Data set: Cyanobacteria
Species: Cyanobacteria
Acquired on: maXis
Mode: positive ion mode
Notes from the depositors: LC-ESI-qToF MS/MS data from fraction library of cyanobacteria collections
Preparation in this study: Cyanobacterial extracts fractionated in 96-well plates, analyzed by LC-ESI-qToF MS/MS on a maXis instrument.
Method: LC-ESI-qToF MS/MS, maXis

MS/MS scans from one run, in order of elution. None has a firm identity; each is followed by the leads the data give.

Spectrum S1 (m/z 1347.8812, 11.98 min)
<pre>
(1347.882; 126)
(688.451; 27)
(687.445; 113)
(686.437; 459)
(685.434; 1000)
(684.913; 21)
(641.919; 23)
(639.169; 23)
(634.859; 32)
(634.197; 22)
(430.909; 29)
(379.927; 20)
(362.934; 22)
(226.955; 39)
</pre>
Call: The ion is C84H126NaO8P2+. Another ion of the same compound would help confirm this. Much of the strong signal is not assigned to this ion.

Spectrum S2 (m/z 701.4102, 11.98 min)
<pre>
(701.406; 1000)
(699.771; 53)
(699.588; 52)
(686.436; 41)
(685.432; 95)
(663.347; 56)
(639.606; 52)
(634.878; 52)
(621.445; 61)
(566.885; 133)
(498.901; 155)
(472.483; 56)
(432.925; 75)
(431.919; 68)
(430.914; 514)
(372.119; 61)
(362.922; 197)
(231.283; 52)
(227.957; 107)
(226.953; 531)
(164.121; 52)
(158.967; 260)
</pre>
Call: Ion formula probably C42H63KO4P+. Another ion of the same compound would help confirm this. Much of the strong signal is not assigned to this ion.

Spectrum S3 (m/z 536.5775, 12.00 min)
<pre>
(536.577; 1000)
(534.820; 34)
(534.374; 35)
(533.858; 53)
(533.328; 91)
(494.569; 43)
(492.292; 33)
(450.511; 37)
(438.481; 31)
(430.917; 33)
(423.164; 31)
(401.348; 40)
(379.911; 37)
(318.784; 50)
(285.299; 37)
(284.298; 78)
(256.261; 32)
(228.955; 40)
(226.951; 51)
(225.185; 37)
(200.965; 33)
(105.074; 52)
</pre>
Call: Ion formula probably C36H74NO+. A better scan would help confirm this.

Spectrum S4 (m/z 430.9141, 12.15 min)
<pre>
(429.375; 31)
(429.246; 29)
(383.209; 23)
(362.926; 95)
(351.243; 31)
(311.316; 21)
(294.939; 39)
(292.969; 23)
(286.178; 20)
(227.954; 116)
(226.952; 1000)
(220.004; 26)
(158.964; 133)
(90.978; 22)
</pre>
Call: Likely inorganic or metal-containing ion.

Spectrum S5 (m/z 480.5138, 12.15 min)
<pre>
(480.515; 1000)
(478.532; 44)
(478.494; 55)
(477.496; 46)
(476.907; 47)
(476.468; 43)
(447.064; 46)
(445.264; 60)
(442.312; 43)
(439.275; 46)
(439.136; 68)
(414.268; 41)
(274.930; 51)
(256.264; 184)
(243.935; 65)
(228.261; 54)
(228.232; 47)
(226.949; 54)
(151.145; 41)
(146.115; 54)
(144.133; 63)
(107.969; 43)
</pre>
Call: Ion formula probably C32H66NO+. A better scan would help confirm this.

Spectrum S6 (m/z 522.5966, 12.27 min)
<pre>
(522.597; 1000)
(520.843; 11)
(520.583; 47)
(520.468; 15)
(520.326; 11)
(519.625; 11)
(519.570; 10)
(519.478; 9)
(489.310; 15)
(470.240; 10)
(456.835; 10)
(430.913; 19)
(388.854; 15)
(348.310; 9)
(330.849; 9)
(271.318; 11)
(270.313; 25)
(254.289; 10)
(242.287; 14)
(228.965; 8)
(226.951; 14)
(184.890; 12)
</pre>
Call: Ion formula probably C36H76N+.

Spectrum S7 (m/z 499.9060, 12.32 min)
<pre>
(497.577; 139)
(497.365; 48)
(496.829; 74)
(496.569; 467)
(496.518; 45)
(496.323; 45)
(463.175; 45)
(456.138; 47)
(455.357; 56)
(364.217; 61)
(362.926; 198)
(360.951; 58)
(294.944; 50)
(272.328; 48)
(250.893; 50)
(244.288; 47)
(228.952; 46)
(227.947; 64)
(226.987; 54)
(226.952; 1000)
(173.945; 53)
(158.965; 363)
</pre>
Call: Likely inorganic or metal-containing ion.

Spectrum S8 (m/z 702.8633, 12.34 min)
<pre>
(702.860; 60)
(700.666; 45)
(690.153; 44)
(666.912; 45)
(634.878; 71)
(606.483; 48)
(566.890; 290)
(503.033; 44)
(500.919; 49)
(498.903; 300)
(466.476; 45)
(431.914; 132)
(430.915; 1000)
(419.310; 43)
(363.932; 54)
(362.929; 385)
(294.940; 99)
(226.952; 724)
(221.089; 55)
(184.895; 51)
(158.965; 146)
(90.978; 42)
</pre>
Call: Probably not a sample metabolite as such: salt cluster ion, C10H6O16F6Na9+.

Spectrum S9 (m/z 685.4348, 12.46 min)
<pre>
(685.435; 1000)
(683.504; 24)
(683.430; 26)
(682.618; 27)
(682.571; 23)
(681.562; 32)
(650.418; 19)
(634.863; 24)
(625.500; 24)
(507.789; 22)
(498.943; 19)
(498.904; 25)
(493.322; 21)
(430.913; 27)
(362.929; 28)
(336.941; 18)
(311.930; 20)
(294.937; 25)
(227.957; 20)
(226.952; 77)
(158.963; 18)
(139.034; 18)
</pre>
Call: The ion is C42H63NaO4P+. Another ion of the same compound would help confirm this.

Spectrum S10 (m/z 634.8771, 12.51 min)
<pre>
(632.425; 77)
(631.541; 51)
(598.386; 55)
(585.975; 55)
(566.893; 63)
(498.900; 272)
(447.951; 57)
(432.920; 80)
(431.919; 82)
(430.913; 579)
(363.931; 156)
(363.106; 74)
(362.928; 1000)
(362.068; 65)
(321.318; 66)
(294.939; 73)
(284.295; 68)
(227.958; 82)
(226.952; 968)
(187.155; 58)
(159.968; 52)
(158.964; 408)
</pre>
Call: Likely inorganic or metal-containing ion.
